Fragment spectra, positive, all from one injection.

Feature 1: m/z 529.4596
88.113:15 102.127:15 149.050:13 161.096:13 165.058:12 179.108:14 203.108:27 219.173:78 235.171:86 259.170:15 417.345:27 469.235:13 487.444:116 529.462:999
Small ions: 88.113 C5H14N+. tR 537 s.

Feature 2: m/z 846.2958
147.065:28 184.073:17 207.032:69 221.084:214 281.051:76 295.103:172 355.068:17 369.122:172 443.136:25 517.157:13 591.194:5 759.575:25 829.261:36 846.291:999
Reads as siloxane background ion. tR 558 s.

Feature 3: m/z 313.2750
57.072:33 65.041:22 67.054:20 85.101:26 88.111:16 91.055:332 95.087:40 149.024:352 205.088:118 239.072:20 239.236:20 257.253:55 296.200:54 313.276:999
Composition C19H37O3+; not identified further. tR 588 s.

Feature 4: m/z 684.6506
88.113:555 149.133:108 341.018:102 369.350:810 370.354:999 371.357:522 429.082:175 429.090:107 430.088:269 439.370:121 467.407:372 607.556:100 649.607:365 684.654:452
Best ion formula, uncertain: C42H86NO5+. tR 589 s.

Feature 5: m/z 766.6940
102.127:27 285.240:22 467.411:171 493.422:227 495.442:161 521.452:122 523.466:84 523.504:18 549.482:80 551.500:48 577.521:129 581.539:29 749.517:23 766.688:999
Composition C47H92NO6+; not identified further. This scan alone may not settle the call. tR 589 s.

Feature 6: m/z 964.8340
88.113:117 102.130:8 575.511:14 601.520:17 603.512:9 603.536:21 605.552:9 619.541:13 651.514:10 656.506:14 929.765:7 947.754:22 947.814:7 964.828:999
Best ion formula, uncertain: C62H110NO6+. tR 592 s.
Assigned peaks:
  964.828 C62H110NO6+ precursor
  947.814 C62H107O6+ loss of NH3
  656.506 C41H68O6+•
  605.552 C39H73O4+
  603.536 C39H71O4+
  603.512 C42H67O2+
  601.520 C39H69O4+

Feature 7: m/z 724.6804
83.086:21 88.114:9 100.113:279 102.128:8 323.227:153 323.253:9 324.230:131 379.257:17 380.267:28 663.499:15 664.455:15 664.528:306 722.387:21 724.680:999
Small ions: 100.113 C6H14N+, 83.086 C6H11+. tR 597 s.

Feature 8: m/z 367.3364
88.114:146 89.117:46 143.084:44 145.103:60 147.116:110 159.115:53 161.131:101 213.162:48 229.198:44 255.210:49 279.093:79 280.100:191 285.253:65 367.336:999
Small ions: 145.103 C11H13+. tR 619 s.

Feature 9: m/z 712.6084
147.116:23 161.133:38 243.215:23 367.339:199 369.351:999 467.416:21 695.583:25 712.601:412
Tentatively the lipid CE 22:7 (C49H74O2, [M+NH4]+). tR 619 s.
Assigned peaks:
  712.601 C49H78NO2+ precursor
  369.351 C27H45+
  367.339 C27H43+

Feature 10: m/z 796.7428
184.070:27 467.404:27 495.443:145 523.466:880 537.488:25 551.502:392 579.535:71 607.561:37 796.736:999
Best ion formula, uncertain: C49H98NO6+. This scan alone may not settle the call. tR 619 s.

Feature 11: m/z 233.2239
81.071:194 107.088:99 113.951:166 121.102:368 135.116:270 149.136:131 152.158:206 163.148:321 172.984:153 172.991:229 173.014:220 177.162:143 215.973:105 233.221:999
Neutral losses: C4H8 to 177.162. tR 642 s.

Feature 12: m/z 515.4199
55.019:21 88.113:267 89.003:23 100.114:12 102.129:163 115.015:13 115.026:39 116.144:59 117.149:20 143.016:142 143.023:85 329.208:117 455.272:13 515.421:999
Small ions: 116.144 C7H18N+, 102.129 C6H16N+, 88.113 C5H14N+. tR 644 s.

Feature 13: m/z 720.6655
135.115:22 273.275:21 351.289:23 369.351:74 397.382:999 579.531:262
Tentatively the lipid CE 22:3 (C49H82O2, [M+NH4]+). This scan alone may not settle the call. tR 660 s.
Assigned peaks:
  397.382 C29H49+
  369.351 C27H45+

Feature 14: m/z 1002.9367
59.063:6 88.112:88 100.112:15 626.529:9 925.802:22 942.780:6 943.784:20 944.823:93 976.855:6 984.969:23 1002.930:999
Small ions: 100.112 C6H14N+, 88.112 C5H14N+. tR 664 s.

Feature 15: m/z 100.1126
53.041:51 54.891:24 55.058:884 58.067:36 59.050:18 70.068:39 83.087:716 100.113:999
Composition C6H14N+; not identified further. May be an in-source fragment. tR 672 s.

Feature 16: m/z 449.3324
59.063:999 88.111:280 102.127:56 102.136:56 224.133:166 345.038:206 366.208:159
Small ions: 102.127 C6H16N+, 88.111 C5H14N+. tR 675 s.

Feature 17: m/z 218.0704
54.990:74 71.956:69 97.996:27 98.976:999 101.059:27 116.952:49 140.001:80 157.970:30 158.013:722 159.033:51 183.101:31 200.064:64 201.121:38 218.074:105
Likely calcium adduct ion: CaC7H16NO4+. tR 693 s.

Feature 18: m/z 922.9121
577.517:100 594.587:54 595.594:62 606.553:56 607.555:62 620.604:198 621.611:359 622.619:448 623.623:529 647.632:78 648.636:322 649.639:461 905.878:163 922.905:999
Best ion formula, uncertain: C59H118NO5+. The selected precursor is its M+2 isotope peak. tR 703 s.

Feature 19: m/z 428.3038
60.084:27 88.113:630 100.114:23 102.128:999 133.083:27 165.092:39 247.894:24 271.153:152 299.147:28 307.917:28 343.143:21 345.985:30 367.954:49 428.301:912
Small ions: 102.128 C6H16N+, 88.113 C5H14N+. tR 708 s.

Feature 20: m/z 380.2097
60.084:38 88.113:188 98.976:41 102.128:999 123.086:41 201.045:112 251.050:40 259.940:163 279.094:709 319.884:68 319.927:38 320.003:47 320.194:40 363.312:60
Small ions: 102.128 C6H16N+, 88.113 C5H14N+. tR 725 s.

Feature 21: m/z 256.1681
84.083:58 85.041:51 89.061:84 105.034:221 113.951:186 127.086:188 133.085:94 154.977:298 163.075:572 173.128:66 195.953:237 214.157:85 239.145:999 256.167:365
Small ions: 89.061 C4H9O2+, 85.041 C3H5N2O+. tR 763 s.

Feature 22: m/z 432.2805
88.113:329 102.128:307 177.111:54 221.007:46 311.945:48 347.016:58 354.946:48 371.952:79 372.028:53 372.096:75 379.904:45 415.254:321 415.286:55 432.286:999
Neutral losses: NH3 to 415.254. Small ions: 102.128 C6H16N+, 88.113 C5H14N+. tR 765 s.

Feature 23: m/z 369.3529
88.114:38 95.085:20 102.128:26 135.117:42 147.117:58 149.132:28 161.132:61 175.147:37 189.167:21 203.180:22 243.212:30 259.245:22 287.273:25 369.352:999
Best ion formula, uncertain: C27H45+. tR 793 s.
Assigned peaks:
  369.352 C27H45+ precursor
  287.273 C21H35+ loss of C6H10
  243.212 C18H27+ loss of C9H18
  203.180 C15H23+ loss of C12H22
  175.147 C13H19+ loss of C14H26
  161.132 C12H17+
  149.132 C11H17+
  147.117 C11H15+
  135.117 C10H15+
  95.085 C7H11+

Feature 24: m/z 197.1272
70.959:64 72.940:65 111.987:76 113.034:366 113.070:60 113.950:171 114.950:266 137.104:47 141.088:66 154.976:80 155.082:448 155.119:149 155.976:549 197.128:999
Best ion formula, uncertain: C10H17N2O2+. The call may need more than this one scan. tR 797 s.

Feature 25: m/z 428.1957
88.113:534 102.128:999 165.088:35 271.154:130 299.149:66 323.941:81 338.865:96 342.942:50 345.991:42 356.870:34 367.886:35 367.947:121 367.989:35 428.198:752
Small ions: 102.128 C6H16N+, 88.113 C5H14N+. tR 819 s.

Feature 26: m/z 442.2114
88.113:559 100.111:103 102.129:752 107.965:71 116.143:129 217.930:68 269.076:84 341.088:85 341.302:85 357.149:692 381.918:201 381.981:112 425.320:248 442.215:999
Small ions: 116.143 C7H18N+, 102.129 C6H16N+, 100.111 C6H14N+, 88.113 C5H14N+. Formula candidates: C27H28N3O3+, score 0.17. tR 822 s.

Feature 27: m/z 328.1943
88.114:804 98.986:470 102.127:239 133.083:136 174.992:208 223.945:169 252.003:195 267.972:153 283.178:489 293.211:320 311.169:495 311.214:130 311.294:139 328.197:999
Neutral losses: NH3 to 311.169. Small ions: 102.127 C6H16N+. tR 825 s.

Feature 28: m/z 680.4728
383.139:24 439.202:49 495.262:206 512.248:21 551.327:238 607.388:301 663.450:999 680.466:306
[M+NH4]+ of C42H63O4P; probably Tris(2,4-di-tert-butylphenyl)phosphate, CC(C)(C)c1ccc(OP(=O)(Oc2ccc(C(C)(C)C)cc2C(C)(C)C)Oc2ccc(C(C)(C)C)cc2C(C)(C)C)c(C(C)(C)C)c1 or a near isomer. Likely class: Organic phosphoric acids and derivatives. tR 863 s.
Chance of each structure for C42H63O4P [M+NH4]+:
  Tris(2,4-di-tert-butylphenyl)phosphate, CC(C)(C)c1ccc(OP(=O)(Oc2ccc(C(C)(C)C)cc2C(C)(C)C)Oc2ccc(C(C)(C)C)cc2C(C)(C)C)c(C(C)(C)C)c1, p=0.36
  tris(3,5-ditert-butylphenyl) phosphate, CC(C)(C)c1cc(OP(=O)(Oc2cc(C(C)(C)C)cc(C(C)(C)C)c2)Oc2cc(C(C)(C)C)cc(C(C)(C)C)c2)cc(C(C)(C)C)c1, p=0.04
  not listed, p=0.60
Assigned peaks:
  663.450 C42H64O4P+ loss of NH3
  551.327 C34H48O4P+ loss of C8H19N
  439.202 C26H32O4P+

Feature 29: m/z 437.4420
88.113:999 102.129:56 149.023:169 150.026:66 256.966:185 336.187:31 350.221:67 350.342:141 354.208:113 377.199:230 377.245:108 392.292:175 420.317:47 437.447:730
Small ions: 102.129 C6H16N+, 88.113 C5H14N+. tR 888 s.

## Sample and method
Sample metadata: run type: pooled QC
Data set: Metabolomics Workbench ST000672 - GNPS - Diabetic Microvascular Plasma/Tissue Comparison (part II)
